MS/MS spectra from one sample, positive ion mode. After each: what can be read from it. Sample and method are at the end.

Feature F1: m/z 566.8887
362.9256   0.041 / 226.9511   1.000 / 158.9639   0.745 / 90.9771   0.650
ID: Reads as inorganic or metal-containing ion. It comes off at 0.3 min.

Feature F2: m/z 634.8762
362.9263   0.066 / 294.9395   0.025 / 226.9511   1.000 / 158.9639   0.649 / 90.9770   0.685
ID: Reads as inorganic or metal-containing ion. It comes off at 0.3 min.

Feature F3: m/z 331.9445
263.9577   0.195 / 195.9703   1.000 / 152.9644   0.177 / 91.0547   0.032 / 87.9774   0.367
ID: Reads as inorganic or metal-containing ion. It comes off at 0.4 min.

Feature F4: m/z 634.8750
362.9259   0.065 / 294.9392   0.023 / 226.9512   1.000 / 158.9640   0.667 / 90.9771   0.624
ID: Reads as inorganic or metal-containing ion. It comes off at 0.4 min.

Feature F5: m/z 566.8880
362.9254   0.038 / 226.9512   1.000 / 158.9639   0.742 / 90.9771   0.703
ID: Reads as inorganic or metal-containing ion. It comes off at 0.4 min.

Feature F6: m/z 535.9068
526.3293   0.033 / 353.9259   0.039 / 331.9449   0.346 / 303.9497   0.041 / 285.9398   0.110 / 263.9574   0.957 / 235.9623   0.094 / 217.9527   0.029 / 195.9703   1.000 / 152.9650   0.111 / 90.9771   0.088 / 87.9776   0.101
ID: Reads as inorganic or metal-containing ion. It comes off at 0.5 min.

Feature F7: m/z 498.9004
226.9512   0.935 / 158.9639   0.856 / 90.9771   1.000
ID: Probably not a sample metabolite as such: salt cluster ion, C7H3O10F6Na6+. It comes off at 0.5 min.

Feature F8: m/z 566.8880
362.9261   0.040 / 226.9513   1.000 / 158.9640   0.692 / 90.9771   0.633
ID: Reads as inorganic or metal-containing ion. It comes off at 0.5 min.

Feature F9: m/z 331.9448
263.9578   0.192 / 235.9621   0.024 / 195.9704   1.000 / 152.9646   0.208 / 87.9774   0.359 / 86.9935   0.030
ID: Reads as inorganic or metal-containing ion. It comes off at 0.6 min.

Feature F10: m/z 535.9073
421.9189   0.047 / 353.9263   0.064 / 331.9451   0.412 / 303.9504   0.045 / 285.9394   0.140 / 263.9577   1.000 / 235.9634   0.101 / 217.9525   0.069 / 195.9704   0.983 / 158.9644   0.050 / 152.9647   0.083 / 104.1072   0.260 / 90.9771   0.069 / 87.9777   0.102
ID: Reads as inorganic or metal-containing ion. It comes off at 0.6 min.

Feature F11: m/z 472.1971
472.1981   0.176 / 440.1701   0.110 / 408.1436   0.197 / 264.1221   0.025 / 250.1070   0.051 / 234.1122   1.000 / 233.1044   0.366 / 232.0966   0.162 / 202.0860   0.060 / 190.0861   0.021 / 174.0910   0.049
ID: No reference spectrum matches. Candidate ion formulas, none certain: C25H30NO8+ (89% of fragment height). Under C25H30NO8+: fragments: 440.1701 C24H26NO7+, 408.1436 C23H22NO6+, 250.1070 C13H16NO4+, 234.1122 C13H16NO3+, 232.0966 C13H14NO3+, 202.0860 C12H12NO2+, 174.0910 C11H12NO+. It comes off at 0.6 min.

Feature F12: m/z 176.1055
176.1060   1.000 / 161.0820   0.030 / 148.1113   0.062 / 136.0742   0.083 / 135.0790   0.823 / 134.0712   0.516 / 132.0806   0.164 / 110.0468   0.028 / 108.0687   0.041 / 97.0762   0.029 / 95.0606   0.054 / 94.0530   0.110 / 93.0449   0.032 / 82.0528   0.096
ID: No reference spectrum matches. Formula: undetermined. It comes off at 0.7 min.

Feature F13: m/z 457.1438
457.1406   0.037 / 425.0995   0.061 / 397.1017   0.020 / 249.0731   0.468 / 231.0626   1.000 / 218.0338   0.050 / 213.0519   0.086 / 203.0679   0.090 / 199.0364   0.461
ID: C22H26NaO9+; most likely C22H26O9 as [M+Na]+. No structure assigned. It comes off at 0.8 min.
Fragment ions: 199.0364 C10H8NaO3+; 203.0679 C10H12NaO3+; 213.0519 C11H10NaO3+; 231.0626 C11H12NaO4+; 249.0731 C11H14NaO5+

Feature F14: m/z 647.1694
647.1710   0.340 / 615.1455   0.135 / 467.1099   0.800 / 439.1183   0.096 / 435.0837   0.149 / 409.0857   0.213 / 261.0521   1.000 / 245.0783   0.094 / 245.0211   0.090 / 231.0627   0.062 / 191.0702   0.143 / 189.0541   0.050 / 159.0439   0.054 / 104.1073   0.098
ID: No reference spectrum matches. Formula: undetermined. Losses from the precursor: CH4O to 615.1455. It comes off at 0.8 min.

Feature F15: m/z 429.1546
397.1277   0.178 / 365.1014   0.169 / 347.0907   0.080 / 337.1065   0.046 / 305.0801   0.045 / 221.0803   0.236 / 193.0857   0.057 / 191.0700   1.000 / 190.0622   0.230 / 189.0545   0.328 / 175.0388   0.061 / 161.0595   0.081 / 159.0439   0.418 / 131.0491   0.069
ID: C23H25O8+; most likely C23H24O8 as [M+H]+. No structure assigned. It comes off at 0.8 min.
Fragment ions: 131.0491 C9H7O+; 159.0439 C10H7O2+; 161.0595 C10H9O2+; 175.0388 C10H7O3+; 189.0545 C11H9O3+; 190.0622 C11H10O3+•; 191.0700 C11H11O3+; 193.0857 C11H13O3+; 221.0803 C12H13O4+; 337.1065 C20H17O5+ (loss of C3H8O3); 347.0907 C21H15O5+ (loss of C2H10O3); 365.1014 C21H17O6+ (loss of C2H8O2); 397.1277 C22H21O7+ (loss of CH4O)
Structure candidates for C23H24O8 [M+H]+, most likely first: COC(=O)C=Cc1ccc(OCOc2ccc(C=CC(=O)OC)cc2OC)c(OC)c1 (18%); COC(=O)C=Cc1cc(OC)c2c(c1)C(C(=O)OC)C(c1ccc(OC)c(OC)c1)O2 (7%); not listed (75%)

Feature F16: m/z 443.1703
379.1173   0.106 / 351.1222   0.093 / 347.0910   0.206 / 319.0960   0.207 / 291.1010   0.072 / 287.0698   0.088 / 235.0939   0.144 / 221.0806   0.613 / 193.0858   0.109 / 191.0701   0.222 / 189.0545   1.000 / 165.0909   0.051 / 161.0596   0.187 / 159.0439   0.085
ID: Ion formula probably C24H27O8+. It comes off at 0.8 min.
Fragment ions: 159.0439 C10H7O2+; 161.0596 C10H9O2+; 165.0909 C10H13O2+; 189.0545 C11H9O3+; 191.0701 C11H11O3+; 193.0858 C11H13O3+; 221.0806 C12H13O4+; 291.1010 C19H15O3+; 347.0910 C21H15O5+ (loss of C3H12O3); 351.1222 C21H19O5+ (loss of C3H8O3); 379.1173 C22H19O6+ (loss of C2H8O2)

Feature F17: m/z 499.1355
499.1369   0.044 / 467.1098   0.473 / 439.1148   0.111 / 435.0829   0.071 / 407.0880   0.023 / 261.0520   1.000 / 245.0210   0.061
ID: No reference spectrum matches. Candidate ion formulas, none certain: C25H27N2O5S2+ (100% of fragment height). Losses from the precursor: CH4O to 467.1098, C2H4O2 to 439.1148. It comes off at 0.8 min.

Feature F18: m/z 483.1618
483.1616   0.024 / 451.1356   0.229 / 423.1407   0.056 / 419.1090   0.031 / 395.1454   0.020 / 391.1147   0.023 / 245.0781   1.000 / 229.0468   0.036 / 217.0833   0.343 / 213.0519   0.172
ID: Ion formula probably C24H28NaO9+. It comes off at 0.8 min.
Fragment ions: 213.0519 C11H10NaO3+; 217.0833 C11H14NaO3+; 245.0781 C12H14NaO4+; 423.1407 C22H24NaO7+ (loss of C2H4O2); 451.1356 C23H24NaO8+ (loss of CH4O); 483.1616 precursor
Structure candidates for C24H28O9 [M+Na]+, most likely first: COC(=O)C=CC1=CC2C(=O)C(OC)(OC)C1C(C(=O)OC)C2c1ccc(OC)c(OC)c1 (21%); not listed (79%)

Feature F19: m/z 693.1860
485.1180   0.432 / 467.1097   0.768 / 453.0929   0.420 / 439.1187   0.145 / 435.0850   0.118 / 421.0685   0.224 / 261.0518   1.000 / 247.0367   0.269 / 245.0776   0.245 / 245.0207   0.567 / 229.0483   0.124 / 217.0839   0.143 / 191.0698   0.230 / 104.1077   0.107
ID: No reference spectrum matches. Candidate ion formulas, none certain: C22H38N4O19P+ (100% of fragment height). It comes off at 0.9 min.

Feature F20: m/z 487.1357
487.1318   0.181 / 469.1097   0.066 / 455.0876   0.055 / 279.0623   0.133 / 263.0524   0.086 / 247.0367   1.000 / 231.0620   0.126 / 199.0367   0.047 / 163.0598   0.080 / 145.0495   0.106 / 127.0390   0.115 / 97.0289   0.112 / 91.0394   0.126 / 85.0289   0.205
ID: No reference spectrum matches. Formula: undetermined. It comes off at 0.9 min.

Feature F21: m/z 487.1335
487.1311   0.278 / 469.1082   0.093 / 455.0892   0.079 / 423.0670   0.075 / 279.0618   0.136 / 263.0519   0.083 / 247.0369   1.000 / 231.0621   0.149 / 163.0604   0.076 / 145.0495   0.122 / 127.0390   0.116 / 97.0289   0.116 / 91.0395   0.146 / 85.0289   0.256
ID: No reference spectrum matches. Formula: undetermined. It comes off at 0.9 min.

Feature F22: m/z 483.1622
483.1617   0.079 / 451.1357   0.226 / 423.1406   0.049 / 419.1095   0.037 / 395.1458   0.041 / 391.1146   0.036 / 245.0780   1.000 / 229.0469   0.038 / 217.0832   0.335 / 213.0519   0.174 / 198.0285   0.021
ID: Ion formula probably C24H28NaO9+. It comes off at 0.9 min.
Fragment ions: 213.0519 C11H10NaO3+; 217.0832 C11H14NaO3+; 245.0780 C12H14NaO4+; 395.1458 C21H24NaO6+ (loss of C3H4O3); 423.1406 C22H24NaO7+ (loss of C2H4O2); 451.1357 C23H24NaO8+ (loss of CH4O); 483.1617 precursor
Structure candidates for C24H28O9 [M+Na]+, most likely first: COC(=O)C=CC1=CC2C(=O)C(OC)(OC)C1C(C(=O)OC)C2c1ccc(OC)c(OC)c1 (21%); not listed (79%)

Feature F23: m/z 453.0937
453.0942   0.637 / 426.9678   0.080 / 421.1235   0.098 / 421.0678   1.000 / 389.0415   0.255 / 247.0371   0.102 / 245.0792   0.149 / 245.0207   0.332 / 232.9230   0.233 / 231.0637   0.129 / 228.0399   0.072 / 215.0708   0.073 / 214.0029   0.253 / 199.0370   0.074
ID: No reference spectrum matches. Candidate ion formulas, none certain: C25H18NaO7+ (72% of fragment height). Losses from the precursor: CH4O to 421.0678. It comes off at 0.9 min.

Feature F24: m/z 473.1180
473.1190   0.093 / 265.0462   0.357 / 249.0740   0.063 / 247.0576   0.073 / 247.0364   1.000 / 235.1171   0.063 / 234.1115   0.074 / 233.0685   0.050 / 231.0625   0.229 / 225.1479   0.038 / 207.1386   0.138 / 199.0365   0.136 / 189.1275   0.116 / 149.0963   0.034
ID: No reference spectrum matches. Candidate ion formulas, none certain: C14H27N4O10P2+ (86% of fragment height). It comes off at 0.9 min.

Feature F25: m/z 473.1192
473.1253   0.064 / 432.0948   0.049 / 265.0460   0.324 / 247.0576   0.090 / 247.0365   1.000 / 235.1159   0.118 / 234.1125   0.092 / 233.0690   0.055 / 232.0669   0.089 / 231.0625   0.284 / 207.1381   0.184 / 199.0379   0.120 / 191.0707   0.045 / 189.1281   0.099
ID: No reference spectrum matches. Candidate ion formulas, none certain: C14H27N4O10P2+ (91% of fragment height). It comes off at 1.0 min.

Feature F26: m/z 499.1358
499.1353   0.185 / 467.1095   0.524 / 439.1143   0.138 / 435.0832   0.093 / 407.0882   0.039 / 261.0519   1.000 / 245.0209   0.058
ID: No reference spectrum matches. Candidate ion formulas, none certain: C27H24NaO8+ (95% of fragment height). It comes off at 1.0 min.

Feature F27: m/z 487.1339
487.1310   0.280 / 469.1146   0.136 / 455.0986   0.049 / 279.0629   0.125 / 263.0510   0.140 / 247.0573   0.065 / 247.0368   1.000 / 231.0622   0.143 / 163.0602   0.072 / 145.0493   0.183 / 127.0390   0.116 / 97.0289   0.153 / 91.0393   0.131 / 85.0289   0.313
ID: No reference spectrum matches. Formula: undetermined. It comes off at 1.0 min.

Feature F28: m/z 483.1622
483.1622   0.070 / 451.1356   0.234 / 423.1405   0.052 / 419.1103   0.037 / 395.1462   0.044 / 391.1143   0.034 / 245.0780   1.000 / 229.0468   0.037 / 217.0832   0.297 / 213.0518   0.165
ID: Ion formula probably C24H28NaO9+. It comes off at 1.0 min.
Fragment ions: 213.0518 C11H10NaO3+; 217.0832 C11H14NaO3+; 245.0780 C12H14NaO4+; 395.1462 C21H24NaO6+ (loss of C3H4O3); 451.1356 C23H24NaO8+ (loss of CH4O); 483.1622 precursor
Structure candidates for C24H28O9 [M+Na]+, most likely first: COC(=O)C=CC1=CC2C(=O)C(OC)(OC)C1C(C(=O)OC)C2c1ccc(OC)c(OC)c1 (21%); not listed (79%)

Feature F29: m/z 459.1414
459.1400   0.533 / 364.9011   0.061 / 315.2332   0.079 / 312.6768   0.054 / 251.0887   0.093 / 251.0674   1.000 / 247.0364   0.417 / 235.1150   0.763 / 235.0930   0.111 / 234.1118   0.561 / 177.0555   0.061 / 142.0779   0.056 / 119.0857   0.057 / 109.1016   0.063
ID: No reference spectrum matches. Formula: undetermined. It comes off at 1.0 min.

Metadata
Source: Stachytarpheta cayennensis
Instrument: Q Exactive
Material: plant
Latitude and longitude as deposited: 21.59 N, 157.96 W
Extract: methanol-water (4:1)
Method: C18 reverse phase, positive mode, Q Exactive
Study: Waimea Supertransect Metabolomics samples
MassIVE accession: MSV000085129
